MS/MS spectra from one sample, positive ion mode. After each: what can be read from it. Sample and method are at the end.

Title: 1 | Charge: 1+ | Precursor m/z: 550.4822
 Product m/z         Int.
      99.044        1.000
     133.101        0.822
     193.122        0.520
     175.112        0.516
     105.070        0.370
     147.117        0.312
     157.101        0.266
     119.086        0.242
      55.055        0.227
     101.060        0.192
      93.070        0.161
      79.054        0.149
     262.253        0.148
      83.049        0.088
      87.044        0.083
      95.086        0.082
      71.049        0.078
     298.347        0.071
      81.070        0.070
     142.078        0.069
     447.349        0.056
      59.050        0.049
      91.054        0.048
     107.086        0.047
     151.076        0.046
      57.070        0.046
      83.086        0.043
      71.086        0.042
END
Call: Candidate ion formulas, none certain: C34H64NO4+ (100% of fragment height). If C34H64NO4+: assigned ions: 298.347 C20H44N+, 262.253 C18H32N+, 193.122 C12H17O2+, 175.112 C12H15O+, 157.101 C12H13+, 151.076 C9H11O2+, 147.117 C11H15+, 119.086 C9H11+, 107.086 C8H11+, 105.070 C8H9+, 101.060 C5H9O2+, 99.044 C5H7O2+, 95.086 C7H11+, 93.070 C7H9+, 91.054 C7H7+, 87.044 C4H7O2+, 83.086 C6H11+, 83.049 C5H7O+, 81.070 C6H9+, 79.054 C6H7+, 71.086 C5H11+, 71.049 C4H7O+, 59.050 C3H7O+, 57.070 C4H9+, 55.055 C4H7+. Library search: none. Retention time: 7.6 min.

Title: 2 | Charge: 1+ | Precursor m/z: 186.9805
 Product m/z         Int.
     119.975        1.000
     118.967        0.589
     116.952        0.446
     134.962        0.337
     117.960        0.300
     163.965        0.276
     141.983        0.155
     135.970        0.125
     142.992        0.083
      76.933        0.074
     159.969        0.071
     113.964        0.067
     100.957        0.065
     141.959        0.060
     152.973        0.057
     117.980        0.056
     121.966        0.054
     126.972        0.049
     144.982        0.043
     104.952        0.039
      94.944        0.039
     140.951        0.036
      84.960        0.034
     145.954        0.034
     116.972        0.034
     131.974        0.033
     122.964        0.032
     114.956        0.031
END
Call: Likely inorganic or metal-containing ion. Estimated probability 0.80. Retention time: 7.7 min.

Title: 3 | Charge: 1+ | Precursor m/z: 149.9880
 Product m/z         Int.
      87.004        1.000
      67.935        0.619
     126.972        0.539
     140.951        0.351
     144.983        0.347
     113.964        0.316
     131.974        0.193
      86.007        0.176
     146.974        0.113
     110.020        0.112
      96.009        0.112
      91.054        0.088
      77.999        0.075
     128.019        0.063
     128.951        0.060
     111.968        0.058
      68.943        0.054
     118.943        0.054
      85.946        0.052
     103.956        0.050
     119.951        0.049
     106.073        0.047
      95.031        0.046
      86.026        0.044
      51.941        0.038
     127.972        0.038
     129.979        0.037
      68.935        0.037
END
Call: Likely inorganic or metal-containing ion. Estimated probability 0.80. Retention time: 7.8 min.

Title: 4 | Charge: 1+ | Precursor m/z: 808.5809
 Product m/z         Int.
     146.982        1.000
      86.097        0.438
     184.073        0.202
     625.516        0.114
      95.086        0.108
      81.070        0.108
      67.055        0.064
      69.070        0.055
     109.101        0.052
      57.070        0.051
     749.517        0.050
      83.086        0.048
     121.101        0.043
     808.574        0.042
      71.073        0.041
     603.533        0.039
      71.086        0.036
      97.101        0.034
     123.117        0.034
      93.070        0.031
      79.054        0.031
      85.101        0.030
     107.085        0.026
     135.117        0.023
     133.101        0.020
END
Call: C44H84NNaO8P+; most likely C44H84NO8P as [M+Na]+. No structure assigned. Estimated probability 0.74. Retention time: 7.7 min.
Assigned peaks: m/z 57.070 C4H9+ | m/z 67.055 C5H7+ | m/z 69.070 C5H9+ | m/z 81.070 C6H9+ | m/z 83.086 C6H11+ | m/z 86.097 C5H12N+ | m/z 95.086 C7H11+ | m/z 109.101 C8H13+ | m/z 146.982 C2H5NaO4P+ | m/z 808.574 C44H84NNaO8P+ precursor

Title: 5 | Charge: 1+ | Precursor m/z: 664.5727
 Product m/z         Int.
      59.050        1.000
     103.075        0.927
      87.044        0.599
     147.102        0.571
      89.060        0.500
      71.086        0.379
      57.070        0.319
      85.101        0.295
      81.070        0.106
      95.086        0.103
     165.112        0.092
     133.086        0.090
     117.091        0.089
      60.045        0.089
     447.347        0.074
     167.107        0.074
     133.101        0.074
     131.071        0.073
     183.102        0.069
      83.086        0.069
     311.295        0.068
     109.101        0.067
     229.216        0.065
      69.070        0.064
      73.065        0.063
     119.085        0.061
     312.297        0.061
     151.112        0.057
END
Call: Small ions: 151.112 C10H15O+, 119.085 C9H11+, 109.101 C8H13+, 95.086 C7H11+, 89.060 C4H9O2+, 87.044 C4H7O2+, 85.101 C6H13+, 83.086 C6H11+, 81.070 C6H9+, 73.065 C4H9O+, 71.086 C5H11+, 69.070 C5H9+, 60.045 C2H6NO+, 59.050 C3H7O+, 57.070 C4H9+. Commonly read as 89.060 (polyethylene glycol unit), though other structures fit. Candidate ion formulas, none certain: C37H78NO8+ (97% of fragment height). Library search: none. Retention time: 7.6 min.

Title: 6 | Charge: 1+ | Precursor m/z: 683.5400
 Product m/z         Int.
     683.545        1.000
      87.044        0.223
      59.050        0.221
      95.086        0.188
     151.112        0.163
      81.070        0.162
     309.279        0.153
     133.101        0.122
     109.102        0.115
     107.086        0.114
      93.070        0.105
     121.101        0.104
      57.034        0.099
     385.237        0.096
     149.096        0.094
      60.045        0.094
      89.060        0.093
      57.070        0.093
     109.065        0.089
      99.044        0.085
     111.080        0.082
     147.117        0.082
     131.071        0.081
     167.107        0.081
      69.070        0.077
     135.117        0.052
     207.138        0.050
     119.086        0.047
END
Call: Small ions: 147.117 C11H15+, 135.117 C10H15+, 131.071 C6H11O3+, 119.086 C9H11+, 109.102 C8H13+, 107.086 C8H11+, 95.086 C7H11+, 93.070 C7H9+, 89.060 C4H9O2+, 87.044 C4H7O2+, 81.070 C6H9+, 69.070 C5H9+, 60.045 C2H6NO+, 59.050 C3H7O+, 57.070 C4H9+, 57.034 C3H5O+. Commonly read as 89.060 (polyethylene glycol unit), though other structures fit. No confident formula. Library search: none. Retention time: 7.6 min.

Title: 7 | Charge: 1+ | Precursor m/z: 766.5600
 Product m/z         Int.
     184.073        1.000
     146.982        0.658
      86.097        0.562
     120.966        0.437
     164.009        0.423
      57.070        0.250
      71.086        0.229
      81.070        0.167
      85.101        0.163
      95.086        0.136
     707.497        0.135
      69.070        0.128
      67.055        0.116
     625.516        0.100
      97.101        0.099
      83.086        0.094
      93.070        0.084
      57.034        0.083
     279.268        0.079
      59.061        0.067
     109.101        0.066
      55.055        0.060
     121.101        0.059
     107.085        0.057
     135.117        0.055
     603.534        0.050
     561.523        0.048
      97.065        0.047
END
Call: Small ions: 135.117 C10H15+, 109.101 C8H13+, 107.085 C8H11+, 97.101 C7H13+, 95.086 C7H11+, 93.070 C7H9+, 86.097 C5H12N+, 85.101 C6H13+, 83.086 C6H11+, 81.070 C6H9+, 71.086 C5H11+, 69.070 C5H9+, 67.055 C5H7+, 59.061 C2H7N2+, 57.070 C4H9+, 57.034 C3H5O+, 55.055 C4H7+. No confident formula. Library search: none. Retention time: 7.7 min.

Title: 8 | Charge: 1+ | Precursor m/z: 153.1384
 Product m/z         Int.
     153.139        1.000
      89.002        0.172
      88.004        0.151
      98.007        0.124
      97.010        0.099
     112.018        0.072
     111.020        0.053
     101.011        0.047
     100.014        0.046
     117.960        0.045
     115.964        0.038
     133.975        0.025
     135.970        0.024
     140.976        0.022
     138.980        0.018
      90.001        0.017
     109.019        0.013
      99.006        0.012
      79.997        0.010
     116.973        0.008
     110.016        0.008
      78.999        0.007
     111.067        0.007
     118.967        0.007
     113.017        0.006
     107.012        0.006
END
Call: Tentative composition C9H17N2+. A better scan would help confirm this. Retention time: 7.7 min.

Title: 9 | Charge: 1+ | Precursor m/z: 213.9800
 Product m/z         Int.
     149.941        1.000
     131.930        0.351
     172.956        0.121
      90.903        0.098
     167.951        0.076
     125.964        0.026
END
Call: Likely inorganic or metal-containing ion. Estimated probability 0.80. Retention time: 7.7 min.

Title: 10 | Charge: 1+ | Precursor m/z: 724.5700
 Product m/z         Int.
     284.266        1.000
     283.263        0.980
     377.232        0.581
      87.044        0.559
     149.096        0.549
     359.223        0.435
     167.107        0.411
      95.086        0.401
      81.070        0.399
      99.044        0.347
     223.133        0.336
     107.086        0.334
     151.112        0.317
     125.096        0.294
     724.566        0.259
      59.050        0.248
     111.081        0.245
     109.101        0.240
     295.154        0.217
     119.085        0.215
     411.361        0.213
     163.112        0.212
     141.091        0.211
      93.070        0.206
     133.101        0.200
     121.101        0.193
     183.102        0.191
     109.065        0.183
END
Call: Tentative composition C42H78NO8+. Estimated probability 0.63. Retention time: 7.6 min.
Assigned peaks: m/z 59.050 C3H7O+ | m/z 81.070 C6H9+ | m/z 87.044 C4H7O2+ | m/z 93.070 C7H9+ | m/z 95.086 C7H11+ | m/z 99.044 C5H7O2+ | m/z 107.086 C8H11+ | m/z 109.065 C7H9O+ | m/z 109.101 C8H13+ | m/z 111.081 C7H11O+ | m/z 119.085 C9H11+ | m/z 141.091 C8H13O2+ | m/z 151.112 C10H15O+ | m/z 163.112 C11H15O+ | m/z 167.107 C10H15O2+ | m/z 183.102 C10H15O3+ | m/z 223.133 C13H19O3+ | m/z 283.263 C18H35O2+ | m/z 295.154 C16H23O5+ | m/z 359.223 C22H31O4+ | m/z 377.232 C22H33O5+ | m/z 724.566 C42H78NO8+ precursor

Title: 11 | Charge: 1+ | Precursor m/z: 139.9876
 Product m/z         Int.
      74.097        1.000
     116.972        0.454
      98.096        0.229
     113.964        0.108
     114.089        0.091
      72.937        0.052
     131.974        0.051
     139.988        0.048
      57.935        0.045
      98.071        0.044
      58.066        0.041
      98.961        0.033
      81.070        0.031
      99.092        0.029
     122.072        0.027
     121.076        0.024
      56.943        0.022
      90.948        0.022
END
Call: Likely inorganic or metal-containing ion. A better scan would help confirm this. Estimated probability 0.78. Retention time: 7.7 min.

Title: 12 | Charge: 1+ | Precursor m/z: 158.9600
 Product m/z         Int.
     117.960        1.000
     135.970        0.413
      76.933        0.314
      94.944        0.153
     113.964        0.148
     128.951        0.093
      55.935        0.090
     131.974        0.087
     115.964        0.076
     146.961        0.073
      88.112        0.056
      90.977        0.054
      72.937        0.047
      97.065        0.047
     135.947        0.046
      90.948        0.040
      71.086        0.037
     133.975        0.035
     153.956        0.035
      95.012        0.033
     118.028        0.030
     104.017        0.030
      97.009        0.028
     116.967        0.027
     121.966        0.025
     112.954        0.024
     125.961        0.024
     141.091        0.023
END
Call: Likely inorganic or metal-containing ion. Estimated probability 0.80. Retention time: 7.7 min.

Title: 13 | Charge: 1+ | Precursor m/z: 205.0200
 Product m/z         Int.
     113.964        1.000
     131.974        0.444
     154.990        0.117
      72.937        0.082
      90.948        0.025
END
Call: Likely inorganic or metal-containing ion. Estimated probability 0.80. Retention time: 7.7 min.

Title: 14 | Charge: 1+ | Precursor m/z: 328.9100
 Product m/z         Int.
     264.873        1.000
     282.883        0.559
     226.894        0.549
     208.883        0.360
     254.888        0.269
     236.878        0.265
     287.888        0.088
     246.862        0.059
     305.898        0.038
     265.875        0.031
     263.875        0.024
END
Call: Likely inorganic or metal-containing ion. Estimated probability 0.80. Retention time: 7.7 min.

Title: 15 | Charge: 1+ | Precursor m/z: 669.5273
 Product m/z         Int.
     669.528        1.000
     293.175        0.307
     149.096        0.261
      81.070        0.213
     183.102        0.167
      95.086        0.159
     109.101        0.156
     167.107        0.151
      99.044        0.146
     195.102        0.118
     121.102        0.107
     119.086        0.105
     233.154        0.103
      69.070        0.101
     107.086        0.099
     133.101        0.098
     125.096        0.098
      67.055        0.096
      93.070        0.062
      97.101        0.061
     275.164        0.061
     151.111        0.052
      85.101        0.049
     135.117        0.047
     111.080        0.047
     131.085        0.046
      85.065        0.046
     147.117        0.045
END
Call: Small ions: 147.117 C11H15+, 135.117 C10H15+, 131.085 C10H11+, 119.086 C9H11+, 109.101 C8H13+, 107.086 C8H11+, 97.101 C7H13+, 95.086 C7H11+, 93.070 C7H9+, 85.101 C6H13+, 85.065 C5H9O+, 81.070 C6H9+, 69.070 C5H9+, 67.055 C5H7+. No confident formula. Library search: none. Retention time: 7.6 min.

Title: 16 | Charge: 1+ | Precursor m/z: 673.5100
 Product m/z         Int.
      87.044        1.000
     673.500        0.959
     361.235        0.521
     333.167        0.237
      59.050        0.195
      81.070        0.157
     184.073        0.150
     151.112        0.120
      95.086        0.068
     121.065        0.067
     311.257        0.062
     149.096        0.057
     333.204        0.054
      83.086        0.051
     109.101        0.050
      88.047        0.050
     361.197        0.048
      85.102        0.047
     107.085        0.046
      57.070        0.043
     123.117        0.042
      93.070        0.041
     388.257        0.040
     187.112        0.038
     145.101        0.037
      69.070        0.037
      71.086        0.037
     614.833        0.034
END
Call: Small ions: 151.112 C10H15O+, 95.086 C7H11+, 87.044 C4H7O2+, 83.086 C6H11+, 81.070 C6H9+, 59.050 C3H7O+. No confident formula. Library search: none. Retention time: 7.6 min.

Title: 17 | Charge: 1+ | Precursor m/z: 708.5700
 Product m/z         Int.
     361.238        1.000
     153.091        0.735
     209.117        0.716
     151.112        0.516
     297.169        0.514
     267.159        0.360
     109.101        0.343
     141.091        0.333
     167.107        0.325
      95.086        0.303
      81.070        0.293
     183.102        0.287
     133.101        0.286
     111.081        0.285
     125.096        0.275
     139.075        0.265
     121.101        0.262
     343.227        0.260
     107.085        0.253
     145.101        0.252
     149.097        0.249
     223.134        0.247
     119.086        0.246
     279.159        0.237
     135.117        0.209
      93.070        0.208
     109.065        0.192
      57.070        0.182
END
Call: Small ions: 145.101 C11H13+, 135.117 C10H15+, 119.086 C9H11+, 109.101 C8H13+, 107.085 C8H11+, 95.086 C7H11+, 93.070 C7H9+, 81.070 C6H9+, 57.070 C4H9+. Candidate ion formulas, none certain: C42H79NO5P+ (100% of fragment height). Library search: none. Retention time: 7.6 min.

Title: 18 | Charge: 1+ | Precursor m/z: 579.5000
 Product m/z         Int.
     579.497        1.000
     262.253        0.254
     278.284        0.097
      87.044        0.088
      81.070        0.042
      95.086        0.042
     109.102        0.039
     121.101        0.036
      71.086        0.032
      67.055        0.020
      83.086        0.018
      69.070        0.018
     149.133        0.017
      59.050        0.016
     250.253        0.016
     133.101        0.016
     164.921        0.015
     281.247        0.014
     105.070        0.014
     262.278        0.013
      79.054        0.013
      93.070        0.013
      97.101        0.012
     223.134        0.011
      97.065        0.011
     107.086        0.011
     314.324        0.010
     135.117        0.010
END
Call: Small ions: 149.133 C11H17+, 109.102 C8H13+, 105.070 C8H9+, 95.086 C7H11+, 87.044 C4H7O2+, 83.086 C6H11+, 81.070 C6H9+, 79.054 C6H7+, 71.086 C5H11+, 69.070 C5H9+, 67.055 C5H7+, 59.050 C3H7O+. Candidate ion formulas, none certain: C35H68N2O2P+ (93% of fragment height). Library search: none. Retention time: 7.6 min.

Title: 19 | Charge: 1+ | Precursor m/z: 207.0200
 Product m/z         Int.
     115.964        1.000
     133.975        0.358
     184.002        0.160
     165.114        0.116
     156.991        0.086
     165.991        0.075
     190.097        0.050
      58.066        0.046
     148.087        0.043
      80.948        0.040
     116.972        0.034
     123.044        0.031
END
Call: Likely inorganic or metal-containing ion. A better scan would help confirm this. Estimated probability 0.78. Retention time: 7.7 min.

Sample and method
Source: Homo sapiens
MS platform: Q Exactive
Study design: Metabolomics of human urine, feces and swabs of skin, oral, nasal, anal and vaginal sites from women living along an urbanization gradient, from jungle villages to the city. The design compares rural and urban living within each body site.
Sample metadata: method: C18 positive ESI, Q Exactive; extract: ethanol-water (9:1); material: oral cavity; clinical group: healthy
Title: Amerindians UrbanizationGradient
Tags: feces, urine, skin, urban
Repository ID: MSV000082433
